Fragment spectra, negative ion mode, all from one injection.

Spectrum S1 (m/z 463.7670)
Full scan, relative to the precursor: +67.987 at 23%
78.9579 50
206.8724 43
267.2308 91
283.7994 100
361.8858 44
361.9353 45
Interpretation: Likely inorganic or metal-containing ion. Eluted at 1.0 min. CE 40.

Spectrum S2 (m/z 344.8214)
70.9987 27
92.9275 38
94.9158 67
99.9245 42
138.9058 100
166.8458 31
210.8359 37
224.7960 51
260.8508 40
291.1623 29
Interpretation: Likely inorganic or metal-containing ion. The spectrum may be mixed. Eluted at 1.0 min. CE 40.

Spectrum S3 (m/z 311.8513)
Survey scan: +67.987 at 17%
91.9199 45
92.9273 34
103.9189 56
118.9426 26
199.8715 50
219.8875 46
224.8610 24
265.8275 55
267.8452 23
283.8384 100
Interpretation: Likely inorganic or metal-containing ion. Eluted at 1.0 min. CE 40.

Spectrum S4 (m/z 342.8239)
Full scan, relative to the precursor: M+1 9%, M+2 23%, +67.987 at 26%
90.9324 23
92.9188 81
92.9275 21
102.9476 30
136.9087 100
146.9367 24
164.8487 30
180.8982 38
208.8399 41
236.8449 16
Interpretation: Likely inorganic or metal-containing ion. Eluted at 1.0 min. CE 40.

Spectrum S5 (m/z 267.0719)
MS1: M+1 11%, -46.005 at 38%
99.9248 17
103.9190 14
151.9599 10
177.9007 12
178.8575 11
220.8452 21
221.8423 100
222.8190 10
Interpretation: Likely inorganic or metal-containing ion. Eluted at 1.0 min. CE 40.

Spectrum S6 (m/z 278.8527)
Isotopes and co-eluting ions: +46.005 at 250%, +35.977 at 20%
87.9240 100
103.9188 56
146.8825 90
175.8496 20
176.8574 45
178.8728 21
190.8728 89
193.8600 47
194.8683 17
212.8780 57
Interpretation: Likely inorganic or metal-containing ion. Eluted at 1.0 min. CE 40.

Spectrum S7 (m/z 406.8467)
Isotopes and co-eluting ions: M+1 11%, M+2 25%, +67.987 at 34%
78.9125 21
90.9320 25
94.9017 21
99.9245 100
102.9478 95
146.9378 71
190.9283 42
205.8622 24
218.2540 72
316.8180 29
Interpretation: Likely inorganic or metal-containing ion. Eluted at 1.0 min. CE 40.

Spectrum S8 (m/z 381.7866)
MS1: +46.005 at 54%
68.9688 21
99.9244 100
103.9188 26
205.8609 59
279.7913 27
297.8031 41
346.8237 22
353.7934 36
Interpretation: Likely inorganic or metal-containing ion. Eluted at 1.1 min. CE 40.

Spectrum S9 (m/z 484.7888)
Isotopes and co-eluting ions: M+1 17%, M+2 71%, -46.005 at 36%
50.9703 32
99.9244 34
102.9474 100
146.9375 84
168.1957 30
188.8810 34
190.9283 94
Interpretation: Likely inorganic or metal-containing ion. Eluted at 1.1 min. CE 40.

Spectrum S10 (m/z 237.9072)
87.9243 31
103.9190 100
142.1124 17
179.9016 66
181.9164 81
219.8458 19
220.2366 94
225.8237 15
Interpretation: Likely inorganic or metal-containing ion. The spectrum may be mixed. Eluted at 1.1 min. CE 40.

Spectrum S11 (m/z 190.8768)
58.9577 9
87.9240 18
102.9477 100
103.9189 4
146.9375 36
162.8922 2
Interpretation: Likely inorganic or metal-containing ion. The spectrum may be mixed. Eluted at 1.1 min. CE 40.

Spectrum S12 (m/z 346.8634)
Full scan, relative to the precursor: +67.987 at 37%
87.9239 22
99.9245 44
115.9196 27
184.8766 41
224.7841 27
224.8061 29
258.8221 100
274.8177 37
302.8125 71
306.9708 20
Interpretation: Likely inorganic or metal-containing ion. Eluted at 1.1 min. CE 40.

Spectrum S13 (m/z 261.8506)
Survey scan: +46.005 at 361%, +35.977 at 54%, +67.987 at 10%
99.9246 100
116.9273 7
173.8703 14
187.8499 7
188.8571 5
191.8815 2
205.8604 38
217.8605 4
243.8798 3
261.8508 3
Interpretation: Likely inorganic or metal-containing ion. Eluted at 1.1 min. CE 40.

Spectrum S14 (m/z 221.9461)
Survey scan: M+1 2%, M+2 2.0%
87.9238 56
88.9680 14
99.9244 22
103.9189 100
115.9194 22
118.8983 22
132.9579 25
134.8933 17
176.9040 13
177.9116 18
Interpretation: Likely inorganic or metal-containing ion. Eluted at 1.1 min. CE 40.

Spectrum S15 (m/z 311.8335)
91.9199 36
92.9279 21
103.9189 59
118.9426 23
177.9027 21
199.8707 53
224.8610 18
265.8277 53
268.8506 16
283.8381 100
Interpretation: Likely inorganic or metal-containing ion. The spectrum may be mixed. Eluted at 1.1 min. CE 40.

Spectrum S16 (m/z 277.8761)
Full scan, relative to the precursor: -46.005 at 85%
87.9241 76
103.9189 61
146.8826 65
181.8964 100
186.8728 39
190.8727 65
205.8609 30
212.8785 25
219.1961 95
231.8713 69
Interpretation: Likely inorganic or metal-containing ion. Eluted at 1.1 min. CE 40.

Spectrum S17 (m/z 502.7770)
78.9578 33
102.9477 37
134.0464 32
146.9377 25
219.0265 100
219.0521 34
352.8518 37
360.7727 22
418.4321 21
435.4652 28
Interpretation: Likely inorganic or metal-containing ion. A better scan would help confirm this. The spectrum may be mixed. Eluted at 1.1 min. CE 40.

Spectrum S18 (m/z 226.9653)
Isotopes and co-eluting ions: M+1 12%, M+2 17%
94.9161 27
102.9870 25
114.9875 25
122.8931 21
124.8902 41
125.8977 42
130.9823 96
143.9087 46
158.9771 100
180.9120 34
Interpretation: Likely inorganic or metal-containing ion. Eluted at 1.1 min. CE 40.

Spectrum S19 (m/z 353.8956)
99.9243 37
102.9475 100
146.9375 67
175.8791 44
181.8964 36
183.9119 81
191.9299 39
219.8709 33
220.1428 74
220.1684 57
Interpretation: Likely inorganic or metal-containing ion. The spectrum may be mixed. Eluted at 1.1 min. CE 40.

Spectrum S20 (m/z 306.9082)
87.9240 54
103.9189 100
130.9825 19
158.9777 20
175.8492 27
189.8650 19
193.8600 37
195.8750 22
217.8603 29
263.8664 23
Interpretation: Likely inorganic or metal-containing ion. The spectrum may be mixed. Eluted at 1.1 min. CE 40.

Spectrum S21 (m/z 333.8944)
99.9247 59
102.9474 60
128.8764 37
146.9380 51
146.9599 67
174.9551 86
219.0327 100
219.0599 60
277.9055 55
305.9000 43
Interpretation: Likely inorganic or metal-containing ion. Eluted at 1.1 min. CE 40.

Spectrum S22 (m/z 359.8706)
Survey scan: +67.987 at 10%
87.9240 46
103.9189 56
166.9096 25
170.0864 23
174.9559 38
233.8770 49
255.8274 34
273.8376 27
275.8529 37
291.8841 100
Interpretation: Likely inorganic or metal-containing ion. Eluted at 1.1 min. CE 40.

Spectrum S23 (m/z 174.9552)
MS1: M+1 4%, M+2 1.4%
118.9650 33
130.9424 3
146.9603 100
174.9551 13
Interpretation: Likely inorganic or metal-containing ion. Eluted at 1.1 min. CE 40.

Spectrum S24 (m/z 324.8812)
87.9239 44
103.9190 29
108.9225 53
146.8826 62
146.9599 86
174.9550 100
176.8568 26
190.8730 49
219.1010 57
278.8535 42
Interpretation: Likely inorganic or metal-containing ion. The spectrum may be mixed. Eluted at 1.1 min. CE 40.

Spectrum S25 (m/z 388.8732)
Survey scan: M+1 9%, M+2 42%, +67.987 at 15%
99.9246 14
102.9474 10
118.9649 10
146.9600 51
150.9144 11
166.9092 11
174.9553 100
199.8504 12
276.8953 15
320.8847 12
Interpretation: Likely inorganic or metal-containing ion. Eluted at 1.1 min. CE 40.

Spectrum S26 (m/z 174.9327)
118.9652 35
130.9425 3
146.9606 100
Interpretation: Likely inorganic or metal-containing ion. The spectrum may be mixed. Eluted at 1.1 min. CE 40.

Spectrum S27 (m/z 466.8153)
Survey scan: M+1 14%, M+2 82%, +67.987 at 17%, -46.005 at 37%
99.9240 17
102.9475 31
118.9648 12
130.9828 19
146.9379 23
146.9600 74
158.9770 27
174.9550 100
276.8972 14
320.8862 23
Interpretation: Likely inorganic or metal-containing ion. Eluted at 1.1 min. CE 40.

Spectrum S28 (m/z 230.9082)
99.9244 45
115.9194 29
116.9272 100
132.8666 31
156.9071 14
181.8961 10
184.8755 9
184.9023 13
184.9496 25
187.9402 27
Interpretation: Likely inorganic or metal-containing ion. The spectrum may be mixed. Eluted at 1.1 min. CE 40.

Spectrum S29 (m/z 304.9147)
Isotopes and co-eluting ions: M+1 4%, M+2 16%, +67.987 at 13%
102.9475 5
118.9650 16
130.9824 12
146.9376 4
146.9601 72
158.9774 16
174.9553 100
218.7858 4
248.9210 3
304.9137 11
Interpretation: Likely inorganic or metal-containing ion. Eluted at 1.1 min. CE 40.

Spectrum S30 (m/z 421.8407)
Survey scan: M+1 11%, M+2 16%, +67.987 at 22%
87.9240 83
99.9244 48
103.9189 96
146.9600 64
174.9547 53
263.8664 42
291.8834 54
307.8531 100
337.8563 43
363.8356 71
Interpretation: Likely inorganic or metal-containing ion. Eluted at 1.1 min. CE 40.

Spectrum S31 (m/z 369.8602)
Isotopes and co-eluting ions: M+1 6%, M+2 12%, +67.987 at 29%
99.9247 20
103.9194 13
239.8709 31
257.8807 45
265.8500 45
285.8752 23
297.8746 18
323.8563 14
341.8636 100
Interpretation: Likely inorganic or metal-containing ion. Eluted at 1.1 min. CE 40.

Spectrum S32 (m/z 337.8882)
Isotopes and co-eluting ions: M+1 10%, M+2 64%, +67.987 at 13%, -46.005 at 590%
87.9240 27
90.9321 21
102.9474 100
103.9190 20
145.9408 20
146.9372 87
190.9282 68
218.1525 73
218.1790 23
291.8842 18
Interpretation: Likely inorganic or metal-containing ion. Eluted at 1.1 min. CE 40.

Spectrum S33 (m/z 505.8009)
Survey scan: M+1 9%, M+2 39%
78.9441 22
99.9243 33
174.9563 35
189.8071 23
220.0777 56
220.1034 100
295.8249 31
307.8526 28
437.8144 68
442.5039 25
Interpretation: Likely inorganic or metal-containing ion. Eluted at 1.1 min. CE 40.

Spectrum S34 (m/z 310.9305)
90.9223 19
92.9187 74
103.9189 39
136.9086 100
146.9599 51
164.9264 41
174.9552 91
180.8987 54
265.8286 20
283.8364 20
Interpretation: Likely inorganic or metal-containing ion. The spectrum may be mixed. Eluted at 1.1 min. CE 40.

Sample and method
Sample origin: Edwardsiella tarda
Acquired on: Agilent 6470A
Treatment: exogenous L-arginine
Medium: M9 minimal medium
Material: Bacterial cells
Strain: ATCC 15947
Time: 5 h
Sample: sample source: Wild-type
Study: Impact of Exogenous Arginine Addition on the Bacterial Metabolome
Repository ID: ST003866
